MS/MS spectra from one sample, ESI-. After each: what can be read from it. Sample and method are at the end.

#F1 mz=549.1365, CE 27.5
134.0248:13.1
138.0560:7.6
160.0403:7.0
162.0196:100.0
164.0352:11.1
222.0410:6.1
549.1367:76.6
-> Low-mass fragments fit 138.0560 C7H8NO2-. Candidate ion formulas, none certain: C24H25N2O13- 0.44. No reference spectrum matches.

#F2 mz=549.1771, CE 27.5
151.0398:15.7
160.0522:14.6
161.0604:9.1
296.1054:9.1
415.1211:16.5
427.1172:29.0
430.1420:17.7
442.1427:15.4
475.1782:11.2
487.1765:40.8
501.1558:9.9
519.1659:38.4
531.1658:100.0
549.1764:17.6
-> Best ion formula, uncertain: C30H29O10-.
Fragment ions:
  151.0398 = C8H7O3-
  160.0522 = C10H8O2-•
  161.0604 = C10H9O2-
  427.1172 = C26H19O6-
  430.1420 = C26H22O6-•
  442.1427 = C27H22O6-•
  475.1782 = C28H27O7-
  487.1765 = C29H27O7-
  501.1558 = C29H25O8-
  519.1659 = C29H27O9-
  531.1658 = C30H27O9-
  549.1764 = precursor

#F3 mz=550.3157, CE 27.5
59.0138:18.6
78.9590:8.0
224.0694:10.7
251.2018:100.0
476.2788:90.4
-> Tentatively the lipid LPC 16:2 (C24H46NO7P, [M+CH3COO]-).
Fragment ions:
  59.0138 = C2H3O2-
  78.9590 = O3P-
  224.0694 = C7H15NO5P-
  251.2018 = C16H27O2-
  476.2788 = C23H43NO7P-

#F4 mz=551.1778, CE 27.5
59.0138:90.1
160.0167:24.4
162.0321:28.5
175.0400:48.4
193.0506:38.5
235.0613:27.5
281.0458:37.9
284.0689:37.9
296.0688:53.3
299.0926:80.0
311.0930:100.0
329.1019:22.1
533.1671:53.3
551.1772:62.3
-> Ion C26H31O13-, likely [M-H]- of C26H32O13; structure open.
Fragment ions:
  59.0138 = C2H3O2-
  162.0321 = C9H6O3-•
  175.0400 = C10H7O3-
  193.0506 = C10H9O4-
  235.0613 = C12H11O5-
  281.0458 = C16H9O5-
  284.0689 = C16H12O5-•
  296.0688 = C17H12O5-•
  299.0926 = C17H15O5-
  311.0930 = C18H15O5-
  329.1019 = C18H17O6-
  533.1671 = C26H29O12-
  551.1772 = precursor

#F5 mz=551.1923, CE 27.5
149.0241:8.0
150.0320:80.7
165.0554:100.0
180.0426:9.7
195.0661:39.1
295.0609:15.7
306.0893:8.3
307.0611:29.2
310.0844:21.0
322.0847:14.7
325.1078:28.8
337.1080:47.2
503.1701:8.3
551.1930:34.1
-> Candidate ion formulas, none certain: C30H31O10- 0.79. Top candidate: [M-H]- of C30H32O10. If C30H31O10-: assigned ions: 503.1701 C29H27O8-, 337.1080 C20H17O5-, 325.1078 C19H17O5-, 307.0611 C18H11O5-, 295.0609 C17H11O5-, 195.0661 C10H11O4-, 165.0554 C9H9O3-, 149.0241 C8H5O3-. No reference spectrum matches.

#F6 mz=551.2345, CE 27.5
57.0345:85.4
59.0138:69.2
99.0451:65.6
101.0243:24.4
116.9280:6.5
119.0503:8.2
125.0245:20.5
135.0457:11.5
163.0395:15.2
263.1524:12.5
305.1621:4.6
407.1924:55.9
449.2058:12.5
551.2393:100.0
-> Low-mass fragments fit 125.0245 C6H5O3-, 101.0243 C4H5O3-, 99.0451 C5H7O2-, 59.0138 C2H3O2-, 57.0345 C3H5O-. No confident formula. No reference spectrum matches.

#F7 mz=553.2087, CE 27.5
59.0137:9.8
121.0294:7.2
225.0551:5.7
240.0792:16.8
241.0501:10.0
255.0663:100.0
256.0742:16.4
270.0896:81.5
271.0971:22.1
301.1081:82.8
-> Candidate ion formulas, none certain: C30H33O10- 0.58. Top candidate: [M-H]- of C30H34O10. If C30H33O10-: peaks explained: 301.1081 C17H17O5-, 271.0971 C16H15O4-, 255.0663 C15H11O4-, 241.0501 C14H9O4-, 225.0551 C14H9O3-, 121.0294 C7H5O2-, 59.0137 C2H3O2-. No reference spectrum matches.

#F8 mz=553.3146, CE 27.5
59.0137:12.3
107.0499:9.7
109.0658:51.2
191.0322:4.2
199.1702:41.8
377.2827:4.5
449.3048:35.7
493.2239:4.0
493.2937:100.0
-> Losses from the precursor: C2H4O2 to 493.2937. Candidate ion formulas, none certain: C26H50O10P- 0.76. Top candidate: [M-H]- of C26H51O10P. If C26H50O10P-: fragment formulas: 493.2937 C24H46O8P-, 449.3048 C23H46O6P-, 377.2827 C20H42O4P-, 199.1702 C12H23O2-, 191.0322 C3H12O7P-, 109.0658 C7H9O-, 107.0499 C7H7O-, 59.0137 C2H3O2-. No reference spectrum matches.

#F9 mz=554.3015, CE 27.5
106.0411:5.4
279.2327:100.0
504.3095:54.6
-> Probably LPC 18:2, C26H50NO7P, as [M+Cl]-.
Fragment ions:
  279.2327 = C18H31O2-

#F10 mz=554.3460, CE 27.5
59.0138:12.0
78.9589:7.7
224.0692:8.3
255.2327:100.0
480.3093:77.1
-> Probably LPC 16:0, C24H50NO7P, as [M+CH3COO]-.
Fragment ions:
  59.0138 = C2H3O2-
  78.9589 = O3P-
  224.0692 = C7H15NO5P-
  255.2327 = C16H31O2-
  480.3093 = C23H47NO7P-

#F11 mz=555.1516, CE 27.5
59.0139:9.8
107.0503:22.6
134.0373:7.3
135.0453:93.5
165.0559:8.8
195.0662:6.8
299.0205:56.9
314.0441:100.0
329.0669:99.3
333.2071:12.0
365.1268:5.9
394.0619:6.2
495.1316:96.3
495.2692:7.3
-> Losses from the precursor: C2H4O2 to 495.1316. Low-mass fragments fit 107.0503 C7H7O-, 59.0139 C2H3O2-. Candidate ion formulas, none certain: C29H23N4O8- 0.10. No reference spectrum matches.

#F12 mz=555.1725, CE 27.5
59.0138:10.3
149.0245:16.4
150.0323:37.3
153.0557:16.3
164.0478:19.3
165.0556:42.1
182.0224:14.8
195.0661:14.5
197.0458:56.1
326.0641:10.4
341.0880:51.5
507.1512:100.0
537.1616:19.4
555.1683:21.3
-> Best ion formula, uncertain: C25H31O14-.
Fragment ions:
  59.0138 = C2H3O2-
  149.0245 = C8H5O3-
  150.0323 = C8H6O3-•
  153.0557 = C8H9O3-
  164.0478 = C9H8O3-•
  165.0556 = C9H9O3-
  182.0224 = C8H6O5-•
  195.0661 = C10H11O4-
  197.0458 = C9H9O5-
  326.0641 = C14H14O9-•
  341.0880 = C15H17O9-
  507.1512 = C24H27O12-
  537.1616 = C25H29O13-
  555.1683 = precursor

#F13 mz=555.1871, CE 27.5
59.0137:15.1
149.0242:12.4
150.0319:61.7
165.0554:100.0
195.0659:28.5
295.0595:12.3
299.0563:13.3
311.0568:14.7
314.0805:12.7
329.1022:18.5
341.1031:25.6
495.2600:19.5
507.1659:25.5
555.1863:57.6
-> [M-H]- of C29H32O11; a weak lead is COc1cc(C(O)C(CO)Oc2c(OC)cc(C3Oc4c(OC)cc(C=O)cc4C3CO)cc2OC)ccc1O or something close to it.
Structure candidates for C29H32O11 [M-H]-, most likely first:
  COc1cc(C(O)C(CO)Oc2c(OC)cc(C3Oc4c(OC)cc(C=O)cc4C3CO)cc2OC)ccc1O: 0.35
  something else: 0.65
Fragment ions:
  59.0137 = C2H3O2-
  149.0242 = C8H5O3-
  150.0319 = C8H6O3-•
  165.0554 = C9H9O3-
  195.0659 = C10H11O4-
  299.0563 = C16H11O6-
  311.0568 = C17H11O6-
  314.0805 = C17H14O6-•
  329.1022 = C18H17O6-
  341.1031 = C19H17O6-
  507.1659 = C28H27O9-
  555.1863 = precursor

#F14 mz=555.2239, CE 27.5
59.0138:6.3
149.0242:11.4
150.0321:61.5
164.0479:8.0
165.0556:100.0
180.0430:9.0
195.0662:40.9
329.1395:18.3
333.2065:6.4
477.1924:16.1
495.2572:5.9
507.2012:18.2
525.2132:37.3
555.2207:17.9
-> [M-H]- of C30H36O10; a weak lead is COc1cc(CC2COC(c3ccc(OC(CO)C(O)c4ccc(O)c(OC)c4)c(OC)c3)C2CO)ccc1O or something close to it.
Structure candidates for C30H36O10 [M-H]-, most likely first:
  COc1cc(CC2COC(c3ccc(OC(CO)C(O)c4ccc(O)c(OC)c4)c(OC)c3)C2CO)ccc1O: 0.20
  COc1cc(C(O)C(CO)Oc2ccc(CC3COC(c4ccc(O)c(OC)c4)C3CO)cc2OC)ccc1O: 0.03
  something else: 0.77
Fragment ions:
  59.0138 = C2H3O2-
  149.0242 = C8H5O3-
  150.0321 = C8H6O3-•
  165.0556 = C9H9O3-
  195.0662 = C10H11O4-
  329.1395 = C19H21O5-
  333.2065 = C20H29O4-
  477.1924 = C28H29O7-
  507.2012 = C29H31O8-
  525.2132 = C29H33O9-
  555.2207 = precursor

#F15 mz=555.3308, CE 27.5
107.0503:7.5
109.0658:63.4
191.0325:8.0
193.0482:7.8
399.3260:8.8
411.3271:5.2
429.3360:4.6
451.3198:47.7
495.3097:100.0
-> Losses from the precursor: C2H4O2 to 495.3097. Low-mass fragments fit 109.0658 C7H9O-, 107.0503 C7H7O-. No confident formula. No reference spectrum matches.

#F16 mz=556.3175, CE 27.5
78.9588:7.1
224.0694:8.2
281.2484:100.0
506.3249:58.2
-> Tentatively the lipid LPC 18:1 (C26H52NO7P, [M+Cl]-).
Fragment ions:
  281.2484 = C18H33O2-

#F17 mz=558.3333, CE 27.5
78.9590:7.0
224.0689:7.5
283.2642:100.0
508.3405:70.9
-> Probably LPC 18:0, C26H54NO7P, as [M+Cl]-.
Fragment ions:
  283.2642 = C18H35O2-

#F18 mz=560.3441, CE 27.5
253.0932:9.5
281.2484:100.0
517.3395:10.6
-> Losses from the precursor: HNCO to 517.3395. Candidate ion formulas, none certain: C28H50NO10- 0.88. If C28H50NO10-: peaks explained: 517.3395 C27H49O9-, 281.2484 C18H33O2-, 253.0932 C9H17O8-. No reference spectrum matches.

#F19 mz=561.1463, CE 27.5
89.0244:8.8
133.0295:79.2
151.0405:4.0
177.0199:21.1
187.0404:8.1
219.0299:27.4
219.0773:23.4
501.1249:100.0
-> Best ion formula, uncertain: C23H29O16-.
Fragment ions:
  89.0244 = C3H5O3-
  133.0295 = C8H5O2-
  151.0405 = C8H7O3-
  177.0199 = C9H5O4-
  187.0404 = C11H7O3-
  219.0299 = C11H7O5-
  501.1249 = C21H25O14-

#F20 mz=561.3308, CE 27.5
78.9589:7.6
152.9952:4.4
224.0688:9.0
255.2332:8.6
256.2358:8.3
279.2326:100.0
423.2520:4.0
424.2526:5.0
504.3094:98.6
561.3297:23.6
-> Best ion formula, uncertain: C27H50N2O8P-.
Structure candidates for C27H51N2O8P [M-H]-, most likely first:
  CCCCCC=CCC=CCCCCCCCC(=O)OCC(COP(=O)(O)OCCN(C)C)OC(=O)NC (in silico): 0.13
  something else: 0.87
Fragment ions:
  78.9589 = O3P-
  224.0688 = C7H15NO5P-
  255.2332 = C16H31O2-
  279.2326 = C18H31O2-
  504.3094 = C25H47NO7P-
  561.3297 = precursor

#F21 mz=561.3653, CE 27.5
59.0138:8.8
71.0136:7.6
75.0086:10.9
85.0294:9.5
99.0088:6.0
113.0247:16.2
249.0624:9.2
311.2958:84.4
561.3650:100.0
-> Low-mass fragments fit 113.0247 C5H5O3-, 99.0088 C4H3O3-, 85.0294 C4H5O2-, 75.0086 C2H3O3-, 71.0136 C3H3O2-, 59.0138 C2H3O2-. Candidate ion formulas, none certain: C29H53O10- 0.50; C30H49N4O6- 0.15. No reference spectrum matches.

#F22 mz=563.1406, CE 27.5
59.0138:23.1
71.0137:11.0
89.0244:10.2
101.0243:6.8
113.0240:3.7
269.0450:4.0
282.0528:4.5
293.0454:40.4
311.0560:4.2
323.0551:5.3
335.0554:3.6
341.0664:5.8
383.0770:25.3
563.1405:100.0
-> Best ion formula, uncertain: C26H27O14-. This spectrum alone may not be enough to confirm it.
Structure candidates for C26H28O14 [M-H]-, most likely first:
  O=C(C=Cc1ccc(O)cc1)OCC1(O)COC(OC2C(Oc3ccc(O)c(C(=O)O)c3)OCC(O)C2O)C1O (in silico): 0.10
  something else: 0.90
Fragment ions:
  59.0138 = C2H3O2-
  71.0137 = C3H3O2-
  89.0244 = C3H5O3-
  101.0243 = C4H5O3-
  113.0240 = C5H5O3-
  269.0450 = C15H9O5-
  282.0528 = C16H10O5-•
  293.0454 = C17H9O5-
  311.0560 = C17H11O6-
  323.0551 = C18H11O6-
  335.0554 = C19H11O6-
  341.0664 = C18H13O7-
  383.0770 = C20H15O8-
  563.1405 = precursor

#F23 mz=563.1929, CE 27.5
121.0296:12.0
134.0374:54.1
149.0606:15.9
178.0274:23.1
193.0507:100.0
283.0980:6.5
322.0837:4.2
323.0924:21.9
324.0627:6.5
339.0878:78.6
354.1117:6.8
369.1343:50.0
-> Candidate ion formulas, none certain: C32H27N4O6- 0.10. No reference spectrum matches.

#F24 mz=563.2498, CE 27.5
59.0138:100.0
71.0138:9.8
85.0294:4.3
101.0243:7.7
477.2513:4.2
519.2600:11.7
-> Best ion formula, uncertain: C29H39O11-.
Fragment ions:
  59.0138 = C2H3O2-
  71.0138 = C3H3O2-
  85.0294 = C4H5O2-
  101.0243 = C4H5O3-
  477.2513 = C26H37O8-
  519.2600 = C28H39O9-

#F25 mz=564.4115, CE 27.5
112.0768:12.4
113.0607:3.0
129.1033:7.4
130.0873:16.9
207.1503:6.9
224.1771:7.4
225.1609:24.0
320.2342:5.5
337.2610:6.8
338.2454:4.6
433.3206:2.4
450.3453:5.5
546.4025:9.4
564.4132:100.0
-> Best ion formula, uncertain: C30H54N5O5-.
Fragment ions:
  112.0768 = C6H10NO-
  113.0607 = C6H9O2-
  129.1033 = C6H13N2O-
  130.0873 = C6H12NO2-
  207.1503 = C12H19N2O-
  224.1771 = C12H22N3O-
  225.1609 = C12H21N2O2-
  320.2342 = C18H30N3O2-
  337.2610 = C18H33N4O2-
  338.2454 = C18H32N3O3-
  450.3453 = C24H44N5O3-
  546.4025 = C30H52N5O4-
  564.4132 = precursor

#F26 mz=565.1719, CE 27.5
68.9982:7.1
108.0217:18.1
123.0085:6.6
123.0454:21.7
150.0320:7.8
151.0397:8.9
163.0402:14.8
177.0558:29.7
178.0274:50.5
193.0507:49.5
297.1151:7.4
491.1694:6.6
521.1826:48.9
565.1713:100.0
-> Losses from the precursor: CO2 to 521.1826. Candidate ion formulas, none certain: C30H29O11- 0.78. Top candidate: [M-H]- of C30H30O11. If C30H29O11-: main product ions: 521.1826 C29H29O9-, 491.1694 C28H27O8-, 193.0507 C10H9O4-, 177.0558 C10H9O3-, 163.0402 C9H7O3-, 151.0397 C8H7O3-, 123.0454 C7H7O2-, 68.9982 C3HO2-. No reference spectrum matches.

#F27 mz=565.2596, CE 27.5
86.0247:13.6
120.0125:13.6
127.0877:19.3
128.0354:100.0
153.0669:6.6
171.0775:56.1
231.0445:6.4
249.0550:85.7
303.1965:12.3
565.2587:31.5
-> Low-mass fragments fit 171.0775 C7H11N2O3-, 153.0669 C7H9N2O2-, 128.0354 C5H6NO3-, 127.0877 C6H11N2O-, 86.0247 C3H4NO2-. Candidate ion formulas, none certain: C28H41N2O8S- 0.11. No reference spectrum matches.

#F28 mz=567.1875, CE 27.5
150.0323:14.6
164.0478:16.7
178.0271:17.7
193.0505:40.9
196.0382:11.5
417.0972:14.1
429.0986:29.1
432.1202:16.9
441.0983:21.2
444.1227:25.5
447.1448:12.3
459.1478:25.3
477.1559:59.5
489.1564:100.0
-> Best ion formula, uncertain: C30H31O11-.
Fragment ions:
  150.0323 = C8H6O3-•
  164.0478 = C9H8O3-•
  178.0271 = C9H6O4-•
  193.0505 = C10H9O4-
  196.0382 = C9H8O5-•
  417.0972 = C24H17O7-
  432.1202 = C25H20O7-•
  444.1227 = C26H20O7-•
  447.1448 = C26H23O7-
  477.1559 = C27H25O8-
  489.1564 = C28H25O8-

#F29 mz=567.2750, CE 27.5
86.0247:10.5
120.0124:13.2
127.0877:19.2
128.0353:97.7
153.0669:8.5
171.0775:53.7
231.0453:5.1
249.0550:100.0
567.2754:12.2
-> [M-H]- of C28H44N2O8S; a weak lead is leukotriene F4, CCCCCC=CCC=CC=CC=CC(SCC(NC(=O)CCC(N)C(=O)O)C(=O)O)C(O)CCCC(=O)O or something close to it.
Structure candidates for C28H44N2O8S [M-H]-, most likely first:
  leukotriene F4, CCCCCC=CCC=CC=CC=CC(SCC(NC(=O)CCC(N)C(=O)O)C(=O)O)C(O)CCCC(=O)O: 0.59
  something else: 0.41
Fragment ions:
  86.0247 = C3H4NO2-
  120.0124 = C3H6NO2S-
  127.0877 = C6H11N2O-
  128.0353 = C5H6NO3-
  153.0669 = C7H9N2O2-
  171.0775 = C7H11N2O3-
  567.2754 = precursor

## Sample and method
Study organism: Oryza sativa
Instrument: Q Exactive
Project: Reference metabolome of Oryza sativa, several tissues, redundant spectra removed
